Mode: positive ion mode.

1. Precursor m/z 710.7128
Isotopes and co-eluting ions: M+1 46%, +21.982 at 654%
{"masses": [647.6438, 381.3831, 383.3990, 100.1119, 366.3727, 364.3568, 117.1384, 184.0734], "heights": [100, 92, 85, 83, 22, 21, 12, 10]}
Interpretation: Fragments with one fitting formula: 117.1384 C6H17N2+, 100.1119 C6H14N+. RT = 1024 s

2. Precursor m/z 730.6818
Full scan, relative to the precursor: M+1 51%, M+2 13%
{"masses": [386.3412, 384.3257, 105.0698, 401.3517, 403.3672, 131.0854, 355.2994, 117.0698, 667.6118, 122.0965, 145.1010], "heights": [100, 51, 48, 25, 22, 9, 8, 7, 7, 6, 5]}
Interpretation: Fragments with one fitting formula: 131.0854 C10H11+, 122.0965 C8H12N+, 117.0698 C9H9+, 105.0698 C8H9+. Ranked ion formulas (unconfirmed): C46H88N3O3+ (98% of fragment height). RT = 1034 s

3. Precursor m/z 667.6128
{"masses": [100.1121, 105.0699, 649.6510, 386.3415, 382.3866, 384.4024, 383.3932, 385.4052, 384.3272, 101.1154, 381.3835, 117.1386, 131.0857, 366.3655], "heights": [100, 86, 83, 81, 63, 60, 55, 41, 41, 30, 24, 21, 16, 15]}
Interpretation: C44H79N2O2+; most likely C44H80N2O3 as [M+H-H2O]+. No structure assigned. Another ion of the same compound would help confirm this. (p = 0.73) The spectrum may be mixed. RT = 1037 s.
Fragment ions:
100.1121 C6H14N+
105.0699 C8H9+
117.1386 C6H17N2+
131.0857 C10H11+
381.3835 C24H49N2O+
384.3272 C26H42NO+
385.4052 C25H53O2+
386.3415 C26H44NO+

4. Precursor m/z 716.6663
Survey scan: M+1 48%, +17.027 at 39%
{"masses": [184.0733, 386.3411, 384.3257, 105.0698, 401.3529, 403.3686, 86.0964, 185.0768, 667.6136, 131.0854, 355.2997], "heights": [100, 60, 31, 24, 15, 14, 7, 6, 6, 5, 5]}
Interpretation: Fragments with one fitting formula: 131.0854 C10H11+, 105.0698 C8H9+, 86.0964 C5H12N+. Ranked ion formulas (unconfirmed): C43H91NO4P+ (92% of fragment height). RT = 1037 s

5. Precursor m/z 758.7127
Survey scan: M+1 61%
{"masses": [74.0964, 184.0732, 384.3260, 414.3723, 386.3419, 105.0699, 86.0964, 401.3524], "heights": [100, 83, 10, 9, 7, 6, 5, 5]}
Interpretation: Fragments with one fitting formula: 105.0699 C8H9+, 86.0964 C5H12N+, 74.0964 C4H12N+. RT = 1039 s

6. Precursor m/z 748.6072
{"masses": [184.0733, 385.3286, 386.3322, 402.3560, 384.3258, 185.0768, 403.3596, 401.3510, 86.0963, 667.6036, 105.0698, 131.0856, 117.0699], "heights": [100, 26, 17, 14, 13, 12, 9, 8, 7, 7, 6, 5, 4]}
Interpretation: Fragments with one fitting formula: 131.0856 C10H11+, 105.0698 C8H9+, 86.0963 C5H12N+. The spectrum may be mixed. RT = 1040 s

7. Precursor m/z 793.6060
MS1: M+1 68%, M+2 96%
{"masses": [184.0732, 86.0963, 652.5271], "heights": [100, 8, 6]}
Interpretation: Best ion formula, uncertain: C42H86N2O9P+. (p = 0.52). RT = 1044 s.
Fragment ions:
86.0963 C5H12N+
184.0732 C5H15NO4P+
652.5271 C35H75NO7P+ (C7H11NO2 lost)

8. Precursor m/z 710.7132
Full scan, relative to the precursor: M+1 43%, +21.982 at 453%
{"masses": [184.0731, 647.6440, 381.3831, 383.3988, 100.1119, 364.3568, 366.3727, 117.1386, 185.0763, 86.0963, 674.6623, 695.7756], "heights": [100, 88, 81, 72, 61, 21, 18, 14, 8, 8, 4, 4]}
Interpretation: Fragments with one fitting formula: 117.1386 C6H17N2+, 100.1119 C6H14N+, 86.0963 C5H12N+. RT = 1046 s

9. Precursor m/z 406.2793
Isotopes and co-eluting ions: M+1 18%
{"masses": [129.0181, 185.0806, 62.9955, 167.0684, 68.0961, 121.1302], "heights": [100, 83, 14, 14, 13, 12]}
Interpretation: C20H40NO7+; most likely C20H36O7 as [M+NH4]+. No structure assigned. Class: Carboxylic acids and derivatives. A better scan would help confirm this. (p = 0.93). RT = 1049 s.
Fragment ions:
129.0181 C5H5O4+
185.0806 C9H13O4+
Possible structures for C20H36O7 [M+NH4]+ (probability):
0.25 CCCCCCOC(=O)C(O)(CC(=O)OCCCC)CC(=O)OCCCC
0.13 CCCCCCOC(=O)CC(O)(CC(=O)OCCCC)C(=O)OCCCC (in silico)
0.03 tributyl 2-ethoxypropane-1,2,3-tricarboxylate, CCCCOC(=O)CC(CC(=O)OCCCC)(OCC)C(=O)OCCCC
0.59 not listed

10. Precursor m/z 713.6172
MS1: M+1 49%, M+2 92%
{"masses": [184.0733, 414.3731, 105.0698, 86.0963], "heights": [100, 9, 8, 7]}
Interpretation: Fragments with one fitting formula: 105.0698 C8H9+, 86.0963 C5H12N+. RT = 1058 s

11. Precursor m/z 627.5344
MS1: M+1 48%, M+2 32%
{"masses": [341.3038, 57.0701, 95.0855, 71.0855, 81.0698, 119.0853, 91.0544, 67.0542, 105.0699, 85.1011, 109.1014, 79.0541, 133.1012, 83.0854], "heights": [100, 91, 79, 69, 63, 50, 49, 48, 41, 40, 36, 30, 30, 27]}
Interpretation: Best ion formula, uncertain: C41H71O4+. (p = 0.51). RT = 1058 s.
Fragment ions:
57.0701 C4H9+
67.0542 C5H7+
71.0855 C5H11+
79.0541 C6H7+
81.0698 C6H9+
83.0854 C6H11+
85.1011 C6H13+
91.0544 C7H7+
95.0855 C7H11+
105.0699 C8H9+
109.1014 C8H13+
119.0853 C9H11+
133.1012 C10H13+
341.3038 C21H41O3+

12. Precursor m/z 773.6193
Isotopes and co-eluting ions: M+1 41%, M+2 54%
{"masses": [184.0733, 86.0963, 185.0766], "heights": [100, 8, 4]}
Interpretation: Likely the lipid SM 38:2;O3 (C43H85N2O7P, [M+H]+). (p = 0.87). RT = 1062 s.
Fragment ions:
86.0963 C5H12N+
184.0733 C5H15NO4P+

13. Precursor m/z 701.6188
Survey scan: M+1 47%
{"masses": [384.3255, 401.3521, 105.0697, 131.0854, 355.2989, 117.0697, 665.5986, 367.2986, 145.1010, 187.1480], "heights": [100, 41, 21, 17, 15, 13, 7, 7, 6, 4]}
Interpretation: Tentatively CCCCCCC(O)CCCCCCCCCCC(=O)NCc1cccc(CNC(=O)CCCCCCCCCCC(O)CCCCCC)c1 or a related isomer (C44H80N2O4, [M+H]+). Class: Fatty Acyls. (p = 0.54). RT = 1064 s.
Fragment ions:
105.0697 C8H9+
117.0697 C9H9+
131.0854 C10H11+
145.1010 C11H13+
187.1480 C14H19+
355.2989 C25H39O+
367.2986 C26H39O+
384.3255 C26H42NO+
401.3521 C26H45N2O+
665.5986 C44H77N2O2+ (2 H2O lost)
Possible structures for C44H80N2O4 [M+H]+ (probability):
0.54 CCCCCCC(O)CCCCCCCCCCC(=O)NCc1cccc(CNC(=O)CCCCCCCCCCC(O)CCCCCC)c1
0.46 not listed

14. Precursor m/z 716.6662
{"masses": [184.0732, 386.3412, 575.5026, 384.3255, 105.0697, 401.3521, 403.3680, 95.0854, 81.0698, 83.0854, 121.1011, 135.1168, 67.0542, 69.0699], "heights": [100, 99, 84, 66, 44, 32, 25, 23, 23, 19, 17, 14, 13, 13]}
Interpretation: Fragments with one fitting formula: 135.1168 C10H15+, 121.1011 C9H13+, 105.0697 C8H9+, 95.0854 C7H11+, 83.0854 C6H11+, 81.0698 C6H9+, 69.0699 C5H9+, 67.0542 C5H7+. Ranked ion formulas (unconfirmed): C43H91NO4P+ (97% of fragment height). The spectrum may be mixed. RT = 1065 s

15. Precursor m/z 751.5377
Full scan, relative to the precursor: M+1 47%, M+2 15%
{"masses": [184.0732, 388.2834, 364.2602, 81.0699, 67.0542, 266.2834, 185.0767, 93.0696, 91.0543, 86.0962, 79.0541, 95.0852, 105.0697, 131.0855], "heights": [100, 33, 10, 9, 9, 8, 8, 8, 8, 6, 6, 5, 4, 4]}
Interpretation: Fragments with one fitting formula: 95.0852 C7H11+, 93.0696 C7H9+, 91.0543 C7H7+, 86.0962 C5H12N+, 81.0699 C6H9+, 79.0541 C6H7+, 67.0542 C5H7+. Ranked ion formulas (unconfirmed): C42H76N2O7P+ (100% of fragment height). RT = 1068 s

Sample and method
Species: Homo sapiens
MS platform: Thermo Q Exactive Orbitrap
Preparation in this study: Cells washed with saline, scraped into cold methanol with internal standards; polar lipids analysed on a C18 column (A549 also on C30), positive mode, Q Exactive Orbitrap, full scan 220-2500 m/z at 140,000 resolution.
Strain: A549
Material: lung cancer cells
Time: 24 hours
Method: reversed phase C30, positive mode
Genotype: wild type
Data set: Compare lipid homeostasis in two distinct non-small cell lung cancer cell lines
